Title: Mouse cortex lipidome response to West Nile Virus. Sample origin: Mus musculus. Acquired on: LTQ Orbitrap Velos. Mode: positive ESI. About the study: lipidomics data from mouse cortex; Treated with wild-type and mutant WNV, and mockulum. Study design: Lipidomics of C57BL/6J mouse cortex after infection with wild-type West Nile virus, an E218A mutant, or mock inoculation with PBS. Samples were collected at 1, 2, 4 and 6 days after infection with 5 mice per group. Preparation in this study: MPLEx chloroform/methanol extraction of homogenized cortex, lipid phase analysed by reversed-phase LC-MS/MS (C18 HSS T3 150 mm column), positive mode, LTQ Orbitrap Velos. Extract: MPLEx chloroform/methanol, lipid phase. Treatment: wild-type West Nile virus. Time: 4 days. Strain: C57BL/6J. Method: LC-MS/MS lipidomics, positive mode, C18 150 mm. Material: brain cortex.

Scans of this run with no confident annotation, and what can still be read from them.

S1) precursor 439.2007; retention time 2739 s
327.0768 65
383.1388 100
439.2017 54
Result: Likely formula C26H31O4P ([M+H]+, ion C26H32O4P+). (p = 0.78).
Candidates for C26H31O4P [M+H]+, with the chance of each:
  bis(4-tert-butylphenyl) phenyl phosphate, CC(C)(C)c1ccc(OP(=O)(Oc2ccccc2)Oc2ccc(C(C)(C)C)cc2)cc1 (0.30)
  bis(2-tert-butylphenyl) phenyl phosphate, CC(C)(C)c1ccccc1OP(=O)(Oc1ccccc1)Oc1ccccc1C(C)(C)C (0.12)
  (2,4-ditert-butylphenyl) diphenyl phosphate, CC(C)(C)c1ccc(OP(=O)(Oc2ccccc2)Oc2ccccc2)c(C(C)(C)C)c1 (0.03)
  other (0.55)
Assigned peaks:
  327.0768: C18H16O4P+
  383.1388: C22H24O4P+
  439.2017: C26H32O4P+ precursor

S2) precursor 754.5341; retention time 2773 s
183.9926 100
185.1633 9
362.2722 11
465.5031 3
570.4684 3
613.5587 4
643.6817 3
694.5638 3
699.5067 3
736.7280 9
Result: Tentative composition C42H77NO8P+. A better scan would help confirm this.

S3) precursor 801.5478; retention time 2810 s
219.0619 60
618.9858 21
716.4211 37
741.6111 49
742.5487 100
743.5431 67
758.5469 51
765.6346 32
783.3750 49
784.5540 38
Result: Neutral losses: HNCO to 758.5469.
